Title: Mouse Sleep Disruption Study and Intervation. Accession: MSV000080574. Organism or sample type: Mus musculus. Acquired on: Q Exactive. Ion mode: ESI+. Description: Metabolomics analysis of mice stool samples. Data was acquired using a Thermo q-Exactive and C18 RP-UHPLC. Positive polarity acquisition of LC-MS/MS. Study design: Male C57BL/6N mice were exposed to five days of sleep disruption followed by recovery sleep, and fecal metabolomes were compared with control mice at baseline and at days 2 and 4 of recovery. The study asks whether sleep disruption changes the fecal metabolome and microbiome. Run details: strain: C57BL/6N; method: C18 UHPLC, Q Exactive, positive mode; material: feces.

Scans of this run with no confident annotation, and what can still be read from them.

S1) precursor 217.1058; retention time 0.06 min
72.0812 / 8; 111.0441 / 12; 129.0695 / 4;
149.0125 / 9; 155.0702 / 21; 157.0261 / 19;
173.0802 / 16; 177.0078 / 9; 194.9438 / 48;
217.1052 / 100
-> Small ions: 129.0695 C10H9+, 72.0812 C4H10N+.

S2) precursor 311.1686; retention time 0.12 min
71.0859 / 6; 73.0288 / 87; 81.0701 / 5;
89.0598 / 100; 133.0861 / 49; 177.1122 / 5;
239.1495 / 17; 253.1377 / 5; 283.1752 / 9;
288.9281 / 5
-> [M+H]+ of C13H26O8, probably O=COCCOCCOCCOCCOCCOCCO. Likely class: Carboxylic acids and derivatives. (p = 0.71).
Annotated peaks: 71.0859 C5H11+; 73.0288 C3H5O2+; 81.0701 C6H9+; 89.0598 C4H9O2+ (*CCOCCO); 133.0861 C6H13O3+ (*CCOCCOCCO); 177.1122 C8H17O4+ (*CCOCCOCCOCCO); 239.1495 C10H23O6+ (loss of C3H4O2); 283.1752 C12H27O7+ (loss of CO)
Chance of each structure for C13H26O8 [M+H]+: O=COCCOCCOCCOCCOCCOCCO (0.71); O=C(O)CCOCCOCCOCCOCCOCCO (0.03); none of these (0.26)

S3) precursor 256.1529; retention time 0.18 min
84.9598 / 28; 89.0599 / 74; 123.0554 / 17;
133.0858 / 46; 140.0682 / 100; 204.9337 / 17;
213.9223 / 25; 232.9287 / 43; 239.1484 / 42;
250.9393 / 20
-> Tentative composition C13H22NO4+. The call may need more than this one scan. Much of the strong signal is not assigned to this ion.

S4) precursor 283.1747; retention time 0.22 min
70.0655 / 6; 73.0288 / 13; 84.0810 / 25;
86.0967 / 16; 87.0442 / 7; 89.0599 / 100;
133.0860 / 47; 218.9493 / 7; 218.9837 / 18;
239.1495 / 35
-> Small ions: 89.0599 C4H9O2+, 87.0442 C4H7O2+, 86.0967 C5H12N+, 84.0810 C5H10N+, 73.0288 C3H5O2+, 70.0655 C4H8N+. Possible markers: 89.0599 (polyethylene glycol unit), 86.0967 (leucine or isoleucine immonium), 84.0810 (lysine or pipecolate immonium).

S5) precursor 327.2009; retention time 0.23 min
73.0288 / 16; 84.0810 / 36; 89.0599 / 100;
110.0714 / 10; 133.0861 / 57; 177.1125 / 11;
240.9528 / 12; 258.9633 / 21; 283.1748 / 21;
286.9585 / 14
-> Small ions: 89.0599 C4H9O2+, 84.0810 C5H10N+, 73.0288 C3H5O2+. Possible markers: 89.0599 (polyethylene glycol unit), 84.0810 (lysine or pipecolate immonium).

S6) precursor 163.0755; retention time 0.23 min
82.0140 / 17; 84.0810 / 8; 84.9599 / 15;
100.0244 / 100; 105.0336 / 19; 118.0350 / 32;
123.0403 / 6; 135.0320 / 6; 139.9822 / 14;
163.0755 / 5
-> Tentative composition C10H11O2+. Much of the strong signal is not assigned to this ion.

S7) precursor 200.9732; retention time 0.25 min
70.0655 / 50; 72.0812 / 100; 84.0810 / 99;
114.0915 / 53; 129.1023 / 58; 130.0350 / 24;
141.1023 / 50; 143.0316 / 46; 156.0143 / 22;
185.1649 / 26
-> No annotation.

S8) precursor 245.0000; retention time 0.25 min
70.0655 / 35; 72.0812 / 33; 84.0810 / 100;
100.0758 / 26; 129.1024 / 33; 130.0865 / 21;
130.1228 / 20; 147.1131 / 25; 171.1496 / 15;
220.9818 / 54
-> No confident match or formula.

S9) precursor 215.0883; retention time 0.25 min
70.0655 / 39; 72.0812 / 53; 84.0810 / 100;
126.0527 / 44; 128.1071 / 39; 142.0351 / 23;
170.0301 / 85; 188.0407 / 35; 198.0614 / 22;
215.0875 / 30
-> Losses from the precursor: NH3 to 198.0614, C2H7N to 170.0301.

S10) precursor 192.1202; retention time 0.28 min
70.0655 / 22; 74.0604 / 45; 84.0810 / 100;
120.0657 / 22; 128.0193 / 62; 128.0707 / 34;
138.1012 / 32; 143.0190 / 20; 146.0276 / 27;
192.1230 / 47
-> Likely formula C8H17NO4 ([M+H]+, ion C8H18NO4+). (p = 0.82).
Annotated peaks: 70.0655 C4H8N+ (loss of C4H10O4); 74.0604 C3H8NO+ (loss of C5H10O3); 84.0810 C5H10N+ (loss of C3H8O4); 128.0707 C6H10NO2+ (loss of C2H8O2); 192.1230 precursor

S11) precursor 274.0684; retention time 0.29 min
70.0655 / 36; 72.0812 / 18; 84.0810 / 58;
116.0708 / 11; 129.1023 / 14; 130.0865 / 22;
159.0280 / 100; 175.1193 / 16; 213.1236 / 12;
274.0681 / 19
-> Small ions: 116.0708 C5H10NO2+, 84.0810 C5H10N+, 72.0812 C4H10N+, 70.0655 C4H8N+. Possible markers: 84.0810 (lysine or pipecolate immonium), 70.0655 (proline immonium).

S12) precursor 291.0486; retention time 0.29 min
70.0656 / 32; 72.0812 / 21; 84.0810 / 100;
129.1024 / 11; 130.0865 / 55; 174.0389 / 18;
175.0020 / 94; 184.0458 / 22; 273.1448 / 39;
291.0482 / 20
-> Tentative formulas, best first: C8H12N4O6P+, score 0.08. Small ions: 84.0810 C5H10N+, 72.0812 C4H10N+, 70.0656 C4H8N+. Possible markers: 84.0810 (lysine or pipecolate immonium), 70.0656 (proline immonium).

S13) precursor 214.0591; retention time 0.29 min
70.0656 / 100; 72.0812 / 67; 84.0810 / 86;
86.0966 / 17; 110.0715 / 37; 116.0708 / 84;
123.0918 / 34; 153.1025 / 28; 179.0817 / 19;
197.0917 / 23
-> Tentative composition C6H13KN3O3+. This scan alone may not settle the call. (p = 0.74).
Annotated peaks: 70.0656 C4H8N+ (loss of C2H5KN2O3); 72.0812 C4H10N+ (loss of C2H3KN2O3); 84.0810 C5H10N+ (loss of CH3KN2O3); 86.0966 C5H12N+ (loss of CHKN2O3); 110.0715 C5H8N3+ (loss of CH5KO3); 116.0708 C5H10NO2+ (loss of CH3KN2O)
Chance of each structure for C6H13N3O3 [M+K]+: Citrulline, NC(=O)NCCCC(N)C(=O)O (0.27); none of these (0.73)

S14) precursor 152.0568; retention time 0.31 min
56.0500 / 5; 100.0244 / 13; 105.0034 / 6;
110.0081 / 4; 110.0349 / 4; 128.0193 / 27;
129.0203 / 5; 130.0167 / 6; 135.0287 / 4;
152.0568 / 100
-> The ion is C5H6N5O+.

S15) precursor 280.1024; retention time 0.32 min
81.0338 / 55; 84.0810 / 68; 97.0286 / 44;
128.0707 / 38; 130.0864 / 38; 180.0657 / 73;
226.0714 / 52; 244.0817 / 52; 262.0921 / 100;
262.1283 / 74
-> Likely formula C10H17NO8 ([M+H]+, ion C10H18NO8+). This scan alone may not settle the call. (p = 0.87).
Annotated peaks: 81.0338 C5H5O+ (loss of C5H13NO7); 84.0810 C5H10N+ (loss of C5H8O8); 97.0286 C5H5O2+ (loss of C5H13NO6); 128.0707 C6H10NO2+ (loss of C4H8O6); 180.0657 C9H10NO3+ (loss of CH8O5); 226.0714 C10H12NO5+ (loss of 3 H2O); 244.0817 C10H14NO6+ (loss of 2 H2O); 262.0921 C10H16NO7+ (loss of H2O)
Chance of each structure for C10H17NO8 [M+H]+: O=C(O)CCC(NCC1(O)OCC(O)C1O)C(=O)O (in silico) (0.06); O=C(O)CCC(NCC(=O)C(O)C(O)CO)C(=O)O (in silico) (0.03); NC(CCC(=O)O)C(=O)OCC1OC(O)C(O)C1O (0.03); none of these (0.88)

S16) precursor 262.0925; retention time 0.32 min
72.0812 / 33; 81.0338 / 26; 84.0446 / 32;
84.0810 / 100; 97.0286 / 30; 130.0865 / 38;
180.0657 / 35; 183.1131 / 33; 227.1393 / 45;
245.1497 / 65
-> Likely formula C10H15NO7 ([M+H]+, ion C10H16NO7+). Likely class: Carboxylic acids and derivatives. (p = 0.82).
Annotated peaks: 72.0812 C4H10N+ (loss of C6H6O7); 81.0338 C5H5O+ (loss of C5H11NO6); 84.0446 C4H6NO+ (loss of C6H10O6); 84.0810 C5H10N+ (loss of C5H6O7); 97.0286 C5H5O2+ (loss of C5H11NO5); 180.0657 C9H10NO3+ (loss of CH6O4)

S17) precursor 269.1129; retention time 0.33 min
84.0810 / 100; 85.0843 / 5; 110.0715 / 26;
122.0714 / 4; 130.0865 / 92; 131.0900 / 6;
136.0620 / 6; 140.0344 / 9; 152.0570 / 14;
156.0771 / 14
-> Likely formula C12H16N2O5 ([M+H]+, ion C12H17N2O5+). Likely class: Carboxylic acids and derivatives. (p = 0.82).
Annotated peaks: 84.0810 C5H10N+ (loss of C7H7NO5); 140.0344 C6H6NO3+ (loss of C6H11NO2)
Chance of each structure for C12H16N2O5 [M+H]+: NC(CCCCn1cc(C(=O)O)ccc1=O)C(=O)O (0.25); NC(CCCCn1c(C(=O)O)cccc1=O)C(=O)O (in silico) (0.03); none of these (0.72)

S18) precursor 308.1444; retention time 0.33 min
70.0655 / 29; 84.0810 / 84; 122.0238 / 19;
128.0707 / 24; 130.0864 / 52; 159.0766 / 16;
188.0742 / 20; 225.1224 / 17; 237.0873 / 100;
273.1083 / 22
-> Losses from the precursor: H2O + NH3 to 273.1083. Small ions: 84.0810 C5H10N+, 70.0655 C4H8N+. Possible markers: 84.0810 (lysine or pipecolate immonium), 70.0655 (proline immonium).

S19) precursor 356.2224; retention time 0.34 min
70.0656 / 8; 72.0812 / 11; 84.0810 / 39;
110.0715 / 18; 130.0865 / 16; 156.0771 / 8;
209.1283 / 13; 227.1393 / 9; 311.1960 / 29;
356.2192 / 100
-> Small ions: 84.0810 C5H10N+, 72.0812 C4H10N+, 70.0656 C4H8N+. Possible markers: 84.0810 (lysine or pipecolate immonium), 70.0656 (proline immonium).

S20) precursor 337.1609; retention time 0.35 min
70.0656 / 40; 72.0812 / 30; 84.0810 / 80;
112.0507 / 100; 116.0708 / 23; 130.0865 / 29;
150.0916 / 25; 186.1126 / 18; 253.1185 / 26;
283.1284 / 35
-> Tentative composition C13H25N2O8+. Another ion of the same compound would help confirm this. (p = 0.60).
Annotated peaks: 70.0656 C4H8N+; 72.0812 C4H10N+; 84.0810 C5H10N+; 116.0708 C5H10NO2+; 150.0916 C9H12NO+ (loss of C4H13NO7); 186.1126 C9H16NO3+ (loss of C4H9NO5); 253.1185 C12H17N2O4+ (loss of CH8O4); 283.1284 C13H19N2O5+ (loss of 3 H2O)

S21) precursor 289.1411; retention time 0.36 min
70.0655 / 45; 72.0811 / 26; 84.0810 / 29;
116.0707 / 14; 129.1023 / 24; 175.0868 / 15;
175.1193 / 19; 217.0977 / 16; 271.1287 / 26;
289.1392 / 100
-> Tentative composition C12H21N2O6+. This scan alone may not settle the call. (p = 0.66).
Annotated peaks: 70.0655 C4H8N+; 72.0811 C4H10N+; 84.0810 C5H10N+; 116.0707 C5H10NO2+ (loss of C7H11NO4); 175.0868 C10H11N2O+ (loss of C2H10O5); 217.0977 C12H13N2O2+ (loss of H8O4); 271.1287 C12H19N2O5+ (loss of H2O); 289.1392 precursor

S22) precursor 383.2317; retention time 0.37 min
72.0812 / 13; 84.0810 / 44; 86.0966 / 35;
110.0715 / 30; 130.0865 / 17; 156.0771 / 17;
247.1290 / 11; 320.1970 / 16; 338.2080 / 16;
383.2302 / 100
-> Small ions: 86.0966 C5H12N+, 84.0810 C5H10N+, 72.0812 C4H10N+. Possible markers: 86.0966 (leucine or isoleucine immonium), 84.0810 (lysine or pipecolate immonium).

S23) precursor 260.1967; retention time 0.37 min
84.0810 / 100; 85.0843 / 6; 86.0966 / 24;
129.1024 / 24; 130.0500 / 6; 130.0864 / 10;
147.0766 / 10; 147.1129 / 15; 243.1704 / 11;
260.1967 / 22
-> Tentatively H-Lys-Leu-OH, CC(C)CC(NC(=O)C(N)CCCCN)C(=O)O or a related isomer (C12H25N3O3, [M+H]+). Likely class: Carboxylic acids and derivatives. (p = 0.56).
Annotated peaks: 84.0810 C5H10N+ (loss of C7H16N2O3); 86.0966 C5H12N+ (loss of C7H14N2O3); 130.0500 C5H8NO3+ (loss of C7H18N2); 147.0766 C5H11N2O3+ (loss of C7H15N); 147.1129 C6H15N2O2+ (loss of C6H11NO); 243.1704 C12H23N2O3+ (loss of NH3); 260.1967 precursor
Chance of each structure for C12H25N3O3 [M+H]+: H-Lys-Leu-OH, CC(C)CC(NC(=O)C(N)CCCCN)C(=O)O (0.56); Lysyl-Isoleucine, CCC(C)C(NC(=O)C(N)CCCCN)C(=O)O (0.04); none of these (0.40)

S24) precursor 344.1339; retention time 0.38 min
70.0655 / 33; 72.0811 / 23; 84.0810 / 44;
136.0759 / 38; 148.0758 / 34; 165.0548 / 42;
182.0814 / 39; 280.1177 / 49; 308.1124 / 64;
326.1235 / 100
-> [M+H]+ of C15H21NO8; probably N-Fructosyl tyrosine, O=C(O)C(Cc1ccc(O)cc1)NCC1(O)OC(CO)C(O)C1O or a near isomer. Likely class: Carboxylic acids and derivatives. (p = 0.88).
Annotated peaks: 70.0655 C4H8N+; 72.0811 C4H10N+; 84.0810 C5H10N+; 136.0759 C8H10NO+; 148.0758 C9H10NO+ (loss of C6H12O7); 165.0548 C9H9O3+ (loss of C6H13NO5); 182.0814 C9H12NO3+ (loss of C6H10O5); 280.1177 C14H18NO5+ (loss of CH2O2 + H2O); 308.1124 C15H18NO6+ (loss of 2 H2O); 326.1235 C15H20NO7+ (loss of H2O)
Chance of each structure for C15H21NO8 [M+H]+: N-Fructosyl tyrosine, O=C(O)C(Cc1ccc(O)cc1)NCC1(O)OC(CO)C(O)C1O (0.27); N-(1-deoxy-fructopyranos-1-yl)-tyrosine betaine, O=C(O)C(Cc1ccc(O)cc1)NCC1(O)OCC(O)C(O)C1O (0.15); O=C(O)C(Cc1ccc(O)cc1)NCC(=O)C(O)C(O)C(O)CO (0.03); none of these (0.55)

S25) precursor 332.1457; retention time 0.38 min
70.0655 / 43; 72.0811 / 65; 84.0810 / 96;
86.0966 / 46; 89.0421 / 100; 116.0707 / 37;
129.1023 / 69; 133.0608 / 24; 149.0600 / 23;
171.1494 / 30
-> Tentative formulas, best first: C14H26N3O2S2+, score 0.12. Small ions: 116.0707 C5H10NO2+, 86.0966 C5H12N+, 84.0810 C5H10N+, 72.0811 C4H10N+, 70.0655 C4H8N+. Possible markers: 86.0966 (leucine or isoleucine immonium), 84.0810 (lysine or pipecolate immonium), 70.0655 (proline immonium).

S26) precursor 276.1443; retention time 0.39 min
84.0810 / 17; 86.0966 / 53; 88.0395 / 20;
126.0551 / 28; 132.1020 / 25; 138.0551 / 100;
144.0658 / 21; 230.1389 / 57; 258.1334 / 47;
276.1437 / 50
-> Tentative composition C12H22NO6+. This scan alone may not settle the call. (p = 0.78).
Annotated peaks: 84.0810 C5H10N+ (loss of C7H12O6); 86.0966 C5H12N+ (loss of C7H10O6); 88.0395 C3H6NO2+ (loss of C9H16O4); 126.0551 C6H8NO2+ (loss of C6H14O4); 132.1020 C6H14NO2+ (loss of C6H8O4); 138.0551 C7H8NO2+ (loss of C5H14O4); 144.0658 C6H10NO3+ (loss of C6H12O3); 230.1389 C11H20NO4+ (loss of CH2O2); 258.1334 C12H20NO5+ (loss of H2O); 276.1437 precursor

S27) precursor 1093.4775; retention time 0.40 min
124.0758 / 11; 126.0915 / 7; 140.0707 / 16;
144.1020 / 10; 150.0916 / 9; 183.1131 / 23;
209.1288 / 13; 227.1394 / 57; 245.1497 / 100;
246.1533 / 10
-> Not annotated.

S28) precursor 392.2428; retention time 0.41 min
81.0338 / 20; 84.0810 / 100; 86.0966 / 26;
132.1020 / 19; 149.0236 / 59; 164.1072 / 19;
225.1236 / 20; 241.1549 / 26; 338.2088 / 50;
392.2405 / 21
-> Small ions: 86.0966 C5H12N+, 84.0810 C5H10N+. Possible markers: 86.0966 (leucine or isoleucine immonium), 84.0810 (lysine or pipecolate immonium).

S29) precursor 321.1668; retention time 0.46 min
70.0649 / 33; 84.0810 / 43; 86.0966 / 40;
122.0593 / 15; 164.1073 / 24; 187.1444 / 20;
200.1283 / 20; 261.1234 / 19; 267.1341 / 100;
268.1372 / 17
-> Likely formula C13H24N2O7 ([M+H]+, ion C13H25N2O7+). This scan alone may not settle the call. (p = 0.84).
Annotated peaks: 70.0649 C4H8N+; 84.0810 C5H10N+; 86.0966 C5H12N+; 122.0593 C7H8NO+ (loss of C6H17NO6); 164.1073 C10H14NO+ (loss of C3H11NO6); 187.1444 C9H19N2O2+ (loss of C4H6O5); 200.1283 C10H18NO3+ (loss of C3H7NO4); 267.1341 C13H19N2O4+ (loss of 3 H2O)

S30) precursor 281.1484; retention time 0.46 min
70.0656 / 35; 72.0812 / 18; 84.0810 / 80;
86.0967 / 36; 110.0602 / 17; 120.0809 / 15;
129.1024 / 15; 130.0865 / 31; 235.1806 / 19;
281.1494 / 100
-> Tentative composition C14H21N2O4+. This scan alone may not settle the call. (p = 0.65).
Annotated peaks: 70.0656 C4H8N+; 72.0812 C4H10N+; 84.0810 C5H10N+ (loss of C9H11NO4); 86.0967 C5H12N+ (loss of C9H9NO4); 110.0602 C6H8NO+ (loss of C8H13NO3); 281.1494 precursor
Chance of each structure for C14H20N2O4 [M+H]+: Val-Tyr, CC(C)C(N)C(=O)NC(Cc1ccc(O)cc1)C(=O)O (0.15); none of these (0.85)

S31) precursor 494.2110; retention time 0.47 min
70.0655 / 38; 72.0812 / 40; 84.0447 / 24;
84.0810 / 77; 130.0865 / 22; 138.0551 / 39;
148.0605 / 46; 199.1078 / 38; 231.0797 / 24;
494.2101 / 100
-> Small ions: 84.0810 C5H10N+, 84.0447 C4H6NO+, 72.0812 C4H10N+, 70.0655 C4H8N+. Possible markers: 84.0810 (lysine or pipecolate immonium), 84.0447 (glutamate or glutamine fragment), 70.0655 (proline immonium).

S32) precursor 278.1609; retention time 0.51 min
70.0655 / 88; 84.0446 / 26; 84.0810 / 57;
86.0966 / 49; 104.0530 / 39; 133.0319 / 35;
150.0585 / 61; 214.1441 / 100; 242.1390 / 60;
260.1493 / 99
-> Tentative composition C12H24NO6+. (p = 0.54).
Annotated peaks: 70.0655 C4H8N+; 84.0446 C4H6NO+ (loss of C8H18O5); 84.0810 C5H10N+ (loss of C7H14O6); 86.0966 C5H12N+ (loss of C7H12O6); 214.1441 C11H20NO3+ (loss of CH2O2 + H2O); 242.1390 C12H20NO4+ (loss of 2 H2O); 260.1493 C12H22NO5+ (loss of H2O)

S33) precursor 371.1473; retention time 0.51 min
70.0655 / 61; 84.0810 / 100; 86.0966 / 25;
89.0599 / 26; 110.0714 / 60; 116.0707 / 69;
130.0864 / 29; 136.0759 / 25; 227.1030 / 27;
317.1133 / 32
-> Small ions: 116.0707 C5H10NO2+, 89.0599 C4H9O2+, 86.0966 C5H12N+, 84.0810 C5H10N+, 70.0655 C4H8N+. Possible markers: 89.0599 (polyethylene glycol unit), 86.0966 (leucine or isoleucine immonium), 84.0810 (lysine or pipecolate immonium).

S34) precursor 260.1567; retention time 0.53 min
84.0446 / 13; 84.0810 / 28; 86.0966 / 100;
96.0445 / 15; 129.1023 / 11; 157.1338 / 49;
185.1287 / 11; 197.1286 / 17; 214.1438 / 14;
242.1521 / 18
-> Small ions: 86.0966 C5H12N+. Possible markers: 86.0966 (leucine or isoleucine immonium).
